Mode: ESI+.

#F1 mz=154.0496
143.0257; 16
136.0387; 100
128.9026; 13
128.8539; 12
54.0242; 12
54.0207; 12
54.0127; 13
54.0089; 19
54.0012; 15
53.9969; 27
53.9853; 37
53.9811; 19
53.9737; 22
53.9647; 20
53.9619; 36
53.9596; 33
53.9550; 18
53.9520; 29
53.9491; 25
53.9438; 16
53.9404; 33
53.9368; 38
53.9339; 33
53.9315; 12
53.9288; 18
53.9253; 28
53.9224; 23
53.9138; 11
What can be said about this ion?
Likely formula C7H7NO3 ([M+H]+, ion C7H8NO3+). Much of the strong signal is not assigned to this ion. tR 147 s.

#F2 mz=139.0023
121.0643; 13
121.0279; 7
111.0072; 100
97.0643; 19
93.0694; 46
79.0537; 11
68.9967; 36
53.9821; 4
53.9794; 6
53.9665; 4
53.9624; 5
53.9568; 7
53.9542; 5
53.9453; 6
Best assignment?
Best ion formula, uncertain: C6H3O4+. This scan alone may not settle the call. Confidence 0.87. tR 125 s.
Fragment ions: 68.9967: C3HO2+ | 111.0072: C5H3O3+

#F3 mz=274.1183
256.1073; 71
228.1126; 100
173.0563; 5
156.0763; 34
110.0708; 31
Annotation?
Tentatively O=C(Cc1ccccc1)NC(Cc1cnc[nH]1)C(=O)O or a related isomer (C14H15N3O3, [M+H]+). Class: Carboxylic acids and derivatives. Confidence 0.56. tR 199 s.
Fragment ions: 110.0708: C5H8N3+ | 156.0763: C6H10N3O2+ | 228.1126: C13H14N3O+ | 256.1073: C14H14N3O2+
Candidates for C14H15N3O3 [M+H]+, with the chance of each: O=C(Cc1ccccc1)NC(Cc1cnc[nH]1)C(=O)O, p=0.15 | none of these, p=0.85

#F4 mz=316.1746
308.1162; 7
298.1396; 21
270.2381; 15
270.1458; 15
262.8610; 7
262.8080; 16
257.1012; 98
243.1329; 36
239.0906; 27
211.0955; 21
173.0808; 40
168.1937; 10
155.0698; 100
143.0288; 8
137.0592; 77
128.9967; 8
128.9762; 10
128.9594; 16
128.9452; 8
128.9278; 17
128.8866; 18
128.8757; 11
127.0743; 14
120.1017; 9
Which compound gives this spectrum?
Best ion formula, uncertain: C15H26NO6+. Confidence 0.65. tR 187 s.
Fragment ions: 120.1017: C5H14NO2+ | 127.0743: C7H11O2+ | 137.0592: C8H9O2+ | 155.0698: C8H11O3+ | 173.0808: C8H13O4+ | 211.0955: C11H15O4+ | 239.0906: C12H15O5+ | 257.1012: C12H17O6+ | 270.1458: C14H22O5+• | 298.1396: C15H22O6+•

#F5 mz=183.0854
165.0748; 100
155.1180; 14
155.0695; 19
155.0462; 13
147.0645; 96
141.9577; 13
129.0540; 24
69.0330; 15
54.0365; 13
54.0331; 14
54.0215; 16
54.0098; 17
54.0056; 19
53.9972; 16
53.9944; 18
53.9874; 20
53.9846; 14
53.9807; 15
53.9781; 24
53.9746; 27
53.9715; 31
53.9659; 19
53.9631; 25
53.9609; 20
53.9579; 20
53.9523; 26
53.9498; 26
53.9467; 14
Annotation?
Likely formula C6H14O6 ([M+H]+, ion C6H15O6+). Much of the strong signal is not assigned to this ion. tR 166 s.

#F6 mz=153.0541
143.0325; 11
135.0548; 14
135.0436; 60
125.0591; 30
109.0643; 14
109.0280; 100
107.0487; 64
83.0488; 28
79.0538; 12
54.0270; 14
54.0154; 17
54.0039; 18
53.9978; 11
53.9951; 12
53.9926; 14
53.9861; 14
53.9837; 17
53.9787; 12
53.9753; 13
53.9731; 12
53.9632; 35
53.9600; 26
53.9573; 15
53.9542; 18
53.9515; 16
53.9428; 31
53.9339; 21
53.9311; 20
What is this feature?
The ion is C8H9O3+. Much of the strong signal is not assigned to this ion. tR 197 s.

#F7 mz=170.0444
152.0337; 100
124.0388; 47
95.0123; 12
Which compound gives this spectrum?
Likely formula C7H7NO4 ([M+H]+, ion C7H8NO4+). This scan alone may not settle the call. Confidence 0.92. tR 166 s.
Fragment ions: 95.0123: C5H3O2+ | 124.0388: C6H6NO2+ | 152.0337: C7H6NO3+
Candidates for C7H7NO4 [M+H]+, with the chance of each: N-(2-furoyl)glycine, O=C(O)CNC(=O)c1ccco1, p=0.12 | 3,5-Dihydroxyanthranilic acid, Nc1c(O)cc(O)cc1C(=O)O, p=0.07 | none of these, p=0.81

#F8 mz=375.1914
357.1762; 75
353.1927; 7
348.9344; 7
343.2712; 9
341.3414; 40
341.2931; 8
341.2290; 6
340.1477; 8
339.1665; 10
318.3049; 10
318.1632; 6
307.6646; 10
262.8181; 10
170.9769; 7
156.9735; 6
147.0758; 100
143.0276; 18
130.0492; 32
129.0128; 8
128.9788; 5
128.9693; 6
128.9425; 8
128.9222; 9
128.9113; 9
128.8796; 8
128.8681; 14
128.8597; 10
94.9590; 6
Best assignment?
Likely formula C20H26N2O5 ([M+H]+, ion C20H27N2O5+). tR 126 s.

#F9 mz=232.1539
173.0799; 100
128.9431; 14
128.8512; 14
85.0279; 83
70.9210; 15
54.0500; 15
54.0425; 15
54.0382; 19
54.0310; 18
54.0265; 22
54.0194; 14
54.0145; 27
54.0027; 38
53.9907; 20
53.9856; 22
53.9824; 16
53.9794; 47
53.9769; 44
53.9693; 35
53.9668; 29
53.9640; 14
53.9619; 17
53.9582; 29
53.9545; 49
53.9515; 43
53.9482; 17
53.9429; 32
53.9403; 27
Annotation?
The ion is C11H22NO4+. Much of the strong signal is not assigned to this ion. tR 186 s.

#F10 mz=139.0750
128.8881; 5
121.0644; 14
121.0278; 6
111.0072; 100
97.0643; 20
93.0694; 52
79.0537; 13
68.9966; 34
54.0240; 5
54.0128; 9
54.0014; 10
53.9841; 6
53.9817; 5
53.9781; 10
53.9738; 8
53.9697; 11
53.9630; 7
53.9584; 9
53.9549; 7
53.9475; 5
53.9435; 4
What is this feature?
The ion is C8H11O2+. Confidence 0.96. tR 128 s.
Fragment ions: 68.9966: C3HO2+ | 79.0537: C6H7+ | 93.0694: C7H9+ | 97.0643: C6H9O+ | 121.0644: C8H9O+

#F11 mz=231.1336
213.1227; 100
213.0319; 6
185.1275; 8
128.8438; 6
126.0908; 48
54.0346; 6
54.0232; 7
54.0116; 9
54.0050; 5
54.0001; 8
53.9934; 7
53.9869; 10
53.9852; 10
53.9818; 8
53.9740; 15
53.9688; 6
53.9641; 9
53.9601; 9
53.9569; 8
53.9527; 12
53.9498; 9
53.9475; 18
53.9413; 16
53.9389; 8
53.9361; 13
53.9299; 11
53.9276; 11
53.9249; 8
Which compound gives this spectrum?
Tentatively N,N'-Diacetyl-lysine, CC(=O)NCCCCC(NC(C)=O)C(=O)O or a related isomer (C10H18N2O4, [M+H]+). Class: Carboxylic acids and derivatives. Confidence 0.51. tR 136 s.
Fragment ions: 54.0346: C3H4N+ | 126.0908: C7H12NO+ | 185.1275: C9H17N2O2+ | 213.1227: C10H17N2O3+
Candidates for C10H18N2O4 [M+H]+, with the chance of each: N,N'-Diacetyl-lysine, CC(=O)NCCCCC(NC(C)=O)C(=O)O, p=0.37 | none of these, p=0.63

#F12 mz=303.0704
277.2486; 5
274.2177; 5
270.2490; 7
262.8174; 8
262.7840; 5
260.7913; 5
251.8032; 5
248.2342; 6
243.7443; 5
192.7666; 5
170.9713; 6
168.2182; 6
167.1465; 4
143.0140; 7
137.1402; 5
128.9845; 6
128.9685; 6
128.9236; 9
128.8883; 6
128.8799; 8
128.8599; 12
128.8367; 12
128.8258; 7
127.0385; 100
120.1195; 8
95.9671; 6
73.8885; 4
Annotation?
Best ion formula, uncertain: C12H15O9+. This ion alone may not settle the call. Confidence 0.57. tR 129 s.
Fragment ions: 127.0385: C6H7O3+

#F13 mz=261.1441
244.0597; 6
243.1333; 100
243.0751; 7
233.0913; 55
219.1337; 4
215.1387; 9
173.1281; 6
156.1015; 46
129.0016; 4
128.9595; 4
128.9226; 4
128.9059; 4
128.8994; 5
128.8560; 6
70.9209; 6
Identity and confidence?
Likely formula C11H20N2O5 ([M+H]+, ion C11H21N2O5+). This scan alone may not settle the call. Confidence 0.74. tR 138 s.
Fragment ions: 156.1015: C8H14NO2+ | 173.1281: C8H17N2O2+ | 215.1387: C10H19N2O3+ | 219.1337: C9H19N2O4+ | 243.1333: C11H19N2O4+

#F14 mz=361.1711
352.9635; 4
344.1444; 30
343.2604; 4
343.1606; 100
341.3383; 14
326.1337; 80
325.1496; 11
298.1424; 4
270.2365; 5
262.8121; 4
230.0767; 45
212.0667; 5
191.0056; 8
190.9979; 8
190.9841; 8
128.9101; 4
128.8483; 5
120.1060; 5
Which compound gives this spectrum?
Best ion formula, uncertain: C14H25N4O7+. Confidence 0.69. tR 189 s.
Fragment ions: 212.0667: C8H10N3O4+ | 230.0767: C8H12N3O5+ | 325.1496: C14H21N4O5+ | 326.1337: C14H20N3O6+ | 343.1606: C14H23N4O6+ | 344.1444: C14H22N3O7+

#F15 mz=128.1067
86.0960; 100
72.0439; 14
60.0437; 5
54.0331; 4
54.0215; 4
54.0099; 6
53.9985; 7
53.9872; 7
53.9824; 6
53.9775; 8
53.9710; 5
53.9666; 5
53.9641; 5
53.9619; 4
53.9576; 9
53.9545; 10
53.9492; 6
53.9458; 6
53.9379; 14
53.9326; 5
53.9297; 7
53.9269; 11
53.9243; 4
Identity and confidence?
Likely formula C7H13NO ([M+H]+, ion C7H14NO+). Confidence 0.82. tR 203 s.
Fragment ions: 54.0331: C3H4N+ | 60.0437: C2H6NO+ | 72.0439: C3H6NO+ | 86.0960: C5H12N+
Candidates for C7H13NO [M+H]+, with the chance of each: 1-acetylpiperidine, CC(=O)N1CCCCC1, p=0.46 | N-[(2R,3S)-2,3-dimethylcyclopropyl]acetamide, CC(=O)NC1C(C)C1C, p=0.05 | none of these, p=0.49

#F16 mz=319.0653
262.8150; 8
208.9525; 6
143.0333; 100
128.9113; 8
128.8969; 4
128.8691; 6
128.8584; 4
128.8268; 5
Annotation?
Likely inorganic or metal-containing ion. Confidence 0.65. tR 136 s.

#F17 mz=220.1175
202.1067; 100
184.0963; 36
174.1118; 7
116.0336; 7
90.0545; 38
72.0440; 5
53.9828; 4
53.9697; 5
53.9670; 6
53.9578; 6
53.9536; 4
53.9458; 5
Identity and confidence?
[M+H]+ of C9H17NO5, probably pantothenic acid, CC(C)(CO)C(O)C(=O)NCCC(=O)O. Confidence 0.75. tR 162 s.
Fragment ions: 72.0440: C3H6NO+ | 90.0545: C3H8NO2+ | 116.0336: C4H6NO3+ (piece *C(=O)NCCC(=O)O) | 174.1118: C8H16NO3+ | 184.0963: C9H14NO3+ | 202.1067: C9H16NO4+
Candidates for C9H17NO5 [M+H]+, with the chance of each: pantothenic acid, CC(C)(CO)C(O)C(=O)NCCC(=O)O, p=0.75 | CC(C)(CO)C(O)C(=O)OCCC(N)=O, p=0.03 | none of these, p=0.22

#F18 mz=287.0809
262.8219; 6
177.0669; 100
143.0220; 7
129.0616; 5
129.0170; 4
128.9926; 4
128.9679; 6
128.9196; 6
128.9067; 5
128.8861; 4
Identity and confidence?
Best ion formula, uncertain: C9H21O6P2+. This scan alone may not settle the call. Confidence 0.72. tR 173 s.
Fragment ions: 177.0669: C7H14O3P+
Candidates for C9H20O6P2 [M+H]+, with the chance of each: CCC1(COP(C)(=O)OC)COP(C)(=O)OC1, p=0.24 | none of these, p=0.76

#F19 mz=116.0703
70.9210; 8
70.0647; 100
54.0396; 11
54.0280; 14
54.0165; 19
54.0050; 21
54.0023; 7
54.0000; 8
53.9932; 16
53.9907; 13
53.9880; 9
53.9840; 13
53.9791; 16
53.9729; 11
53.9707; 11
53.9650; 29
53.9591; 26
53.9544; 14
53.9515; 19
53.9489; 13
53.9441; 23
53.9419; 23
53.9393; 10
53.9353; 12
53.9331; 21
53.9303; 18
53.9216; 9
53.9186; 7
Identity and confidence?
Likely formula C5H9NO2 ([M+H]+, ion C5H10NO2+). Much of the strong signal is not assigned to this ion. tR 153 s.

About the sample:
Species: Homo sapiens
Instrument: LTQ Orbitrap
Study design: Postprandial urine metabolomics in a randomized, single-blinded, two-arm trial of bilberry (Vaccinium myrtillus) and blueberry (Vaccinium corymbosum) supplements. Urine was collected at baseline and several times after intake to follow metabolite kinetics. The data were used to test feature-based molecular networking with nutrition-specific spectral libraries.
This injection: treatment: bilberry (Vaccinium myrtillus) supplement; method: positive ionization, DDA, LTQ Orbitrap; time: 24 h; material: urine
Title: FBMN Bilberry Blueberry Intervention Human Trial Urine
Accession: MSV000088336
